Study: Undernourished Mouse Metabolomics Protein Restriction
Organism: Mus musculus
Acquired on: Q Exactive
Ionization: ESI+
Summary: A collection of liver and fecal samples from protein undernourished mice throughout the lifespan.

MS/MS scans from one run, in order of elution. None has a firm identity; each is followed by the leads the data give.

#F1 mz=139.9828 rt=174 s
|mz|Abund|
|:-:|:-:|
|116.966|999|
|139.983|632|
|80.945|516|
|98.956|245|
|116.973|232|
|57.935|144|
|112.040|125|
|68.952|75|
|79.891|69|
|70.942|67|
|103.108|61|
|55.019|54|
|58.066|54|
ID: Reads as inorganic or metal-containing ion.

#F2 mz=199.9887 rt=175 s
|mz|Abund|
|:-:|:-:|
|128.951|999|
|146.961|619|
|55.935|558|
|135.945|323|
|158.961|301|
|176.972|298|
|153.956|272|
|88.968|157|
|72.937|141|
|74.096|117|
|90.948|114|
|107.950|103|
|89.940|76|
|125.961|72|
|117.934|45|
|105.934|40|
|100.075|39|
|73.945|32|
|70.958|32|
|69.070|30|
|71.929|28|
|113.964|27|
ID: Reads as inorganic or metal-containing ion.

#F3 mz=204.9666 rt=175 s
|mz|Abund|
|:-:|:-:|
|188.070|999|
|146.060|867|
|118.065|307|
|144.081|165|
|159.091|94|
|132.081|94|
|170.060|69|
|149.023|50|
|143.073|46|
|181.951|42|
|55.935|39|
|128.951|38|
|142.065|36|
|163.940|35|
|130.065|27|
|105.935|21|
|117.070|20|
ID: Reads as inorganic or metal-containing ion. This scan alone may not settle the call.

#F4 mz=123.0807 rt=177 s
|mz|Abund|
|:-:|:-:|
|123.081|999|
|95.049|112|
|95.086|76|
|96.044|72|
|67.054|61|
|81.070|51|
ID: C8H11O+; most likely C8H10O as [M+H]+. No structure assigned.
Annotated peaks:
  m/z 67.054 C5H7+ (loss of C3H4O)
  m/z 81.070 C6H9+ (loss of C2H2O)
  m/z 95.049 C6H7O+ (loss of C2H4)
  m/z 95.086 C7H11+ (loss of CO)
  m/z 123.081 C8H11O+ (precursor)
Chance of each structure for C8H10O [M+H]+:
  2-(cyclohexen-1-yl)ethynol, OC#CC1=CCCCC1, p=0.35
  cyclohepta-1,5-diene-1-carbaldehyde, O=CC1=CCCC=CC1, p=0.08
  bicyclo[2.2.1]hept-2-ene-2-carbaldehyde, O=CC1=CC2CCC1C2, p=0.07
  2-cyclohex-3-en-1-yloxirene, C1=CCC(C2=CO2)CC1, p=0.07
  4-methylbicyclo[3.2.0]hept-3-en-2-one, CC1=CC(=O)C2CCC12, p=0.06
  other, p=0.37

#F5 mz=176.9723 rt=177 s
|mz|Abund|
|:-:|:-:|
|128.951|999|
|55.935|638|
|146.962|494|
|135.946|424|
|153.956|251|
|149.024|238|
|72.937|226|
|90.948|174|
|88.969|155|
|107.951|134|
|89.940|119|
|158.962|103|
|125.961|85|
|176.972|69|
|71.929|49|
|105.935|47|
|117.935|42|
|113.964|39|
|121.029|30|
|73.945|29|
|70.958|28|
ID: Reads as inorganic or metal-containing ion.

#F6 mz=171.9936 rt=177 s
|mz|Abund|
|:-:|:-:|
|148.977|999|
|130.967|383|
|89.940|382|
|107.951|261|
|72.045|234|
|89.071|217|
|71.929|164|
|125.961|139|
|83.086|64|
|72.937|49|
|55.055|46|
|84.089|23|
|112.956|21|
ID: Reads as inorganic or metal-containing ion.

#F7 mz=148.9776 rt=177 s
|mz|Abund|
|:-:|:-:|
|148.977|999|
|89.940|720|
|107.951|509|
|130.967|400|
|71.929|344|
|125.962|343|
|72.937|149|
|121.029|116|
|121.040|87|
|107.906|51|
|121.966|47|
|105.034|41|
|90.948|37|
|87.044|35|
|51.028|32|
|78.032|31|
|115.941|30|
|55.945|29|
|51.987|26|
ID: Reads as inorganic or metal-containing ion.

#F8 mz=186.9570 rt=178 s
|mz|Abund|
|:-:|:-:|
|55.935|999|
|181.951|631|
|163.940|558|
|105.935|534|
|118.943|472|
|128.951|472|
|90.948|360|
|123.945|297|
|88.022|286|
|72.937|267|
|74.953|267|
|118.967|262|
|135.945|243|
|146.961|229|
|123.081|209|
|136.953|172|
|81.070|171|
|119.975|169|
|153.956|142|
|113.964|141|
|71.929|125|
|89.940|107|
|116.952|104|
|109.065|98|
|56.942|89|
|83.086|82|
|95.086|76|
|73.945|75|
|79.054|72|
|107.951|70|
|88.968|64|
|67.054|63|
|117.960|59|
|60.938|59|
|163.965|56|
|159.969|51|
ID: Reads as inorganic or metal-containing ion.

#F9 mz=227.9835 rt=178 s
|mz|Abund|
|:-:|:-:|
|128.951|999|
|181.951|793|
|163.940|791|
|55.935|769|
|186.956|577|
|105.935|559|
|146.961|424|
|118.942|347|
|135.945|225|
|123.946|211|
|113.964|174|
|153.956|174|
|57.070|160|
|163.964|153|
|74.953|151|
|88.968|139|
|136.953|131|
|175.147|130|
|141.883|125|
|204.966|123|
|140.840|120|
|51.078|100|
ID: Reads as inorganic or metal-containing ion.

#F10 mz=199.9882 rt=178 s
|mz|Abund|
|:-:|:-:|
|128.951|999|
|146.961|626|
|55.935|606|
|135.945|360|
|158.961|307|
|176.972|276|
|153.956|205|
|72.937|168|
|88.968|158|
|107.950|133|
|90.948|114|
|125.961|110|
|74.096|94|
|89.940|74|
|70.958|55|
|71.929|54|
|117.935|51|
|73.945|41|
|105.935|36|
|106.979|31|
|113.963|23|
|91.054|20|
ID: Reads as inorganic or metal-containing ion.

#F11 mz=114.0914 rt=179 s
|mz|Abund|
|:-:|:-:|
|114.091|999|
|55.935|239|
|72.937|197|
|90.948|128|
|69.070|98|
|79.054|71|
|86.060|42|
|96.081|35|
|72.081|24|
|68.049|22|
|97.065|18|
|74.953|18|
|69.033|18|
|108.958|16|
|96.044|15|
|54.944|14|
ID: C6H12NO+; most likely C6H11NO as [M+H]+. No structure assigned.

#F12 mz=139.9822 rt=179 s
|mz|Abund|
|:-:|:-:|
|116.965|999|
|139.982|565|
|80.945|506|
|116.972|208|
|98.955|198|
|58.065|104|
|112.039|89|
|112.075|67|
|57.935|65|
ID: Reads as inorganic or metal-containing ion. This scan alone may not settle the call.

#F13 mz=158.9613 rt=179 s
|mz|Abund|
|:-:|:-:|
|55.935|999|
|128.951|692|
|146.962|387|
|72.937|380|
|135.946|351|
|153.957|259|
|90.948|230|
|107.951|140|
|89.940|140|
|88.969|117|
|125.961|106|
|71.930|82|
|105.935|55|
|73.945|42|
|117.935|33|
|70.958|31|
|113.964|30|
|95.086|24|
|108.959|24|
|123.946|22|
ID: Reads as inorganic or metal-containing ion.

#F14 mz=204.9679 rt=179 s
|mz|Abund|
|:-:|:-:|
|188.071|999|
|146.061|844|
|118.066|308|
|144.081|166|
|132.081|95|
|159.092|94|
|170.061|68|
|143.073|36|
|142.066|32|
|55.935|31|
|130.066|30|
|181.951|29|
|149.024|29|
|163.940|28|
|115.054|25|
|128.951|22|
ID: Reads as inorganic or metal-containing ion. This scan alone may not settle the call.

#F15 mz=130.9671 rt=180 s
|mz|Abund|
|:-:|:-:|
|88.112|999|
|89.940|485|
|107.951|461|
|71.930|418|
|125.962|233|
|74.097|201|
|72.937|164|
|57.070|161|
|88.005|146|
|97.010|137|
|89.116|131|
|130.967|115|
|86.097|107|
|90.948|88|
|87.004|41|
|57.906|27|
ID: Reads as inorganic or metal-containing ion.

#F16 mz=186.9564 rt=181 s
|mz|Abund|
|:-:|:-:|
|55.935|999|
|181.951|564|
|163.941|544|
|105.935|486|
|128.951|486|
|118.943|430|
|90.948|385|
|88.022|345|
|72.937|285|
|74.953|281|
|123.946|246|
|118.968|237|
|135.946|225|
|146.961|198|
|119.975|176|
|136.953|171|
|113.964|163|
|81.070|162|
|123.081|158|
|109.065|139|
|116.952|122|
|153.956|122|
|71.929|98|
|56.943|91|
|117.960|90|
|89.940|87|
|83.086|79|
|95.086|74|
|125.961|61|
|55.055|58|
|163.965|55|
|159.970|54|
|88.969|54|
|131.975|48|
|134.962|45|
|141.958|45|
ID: Reads as inorganic or metal-containing ion.
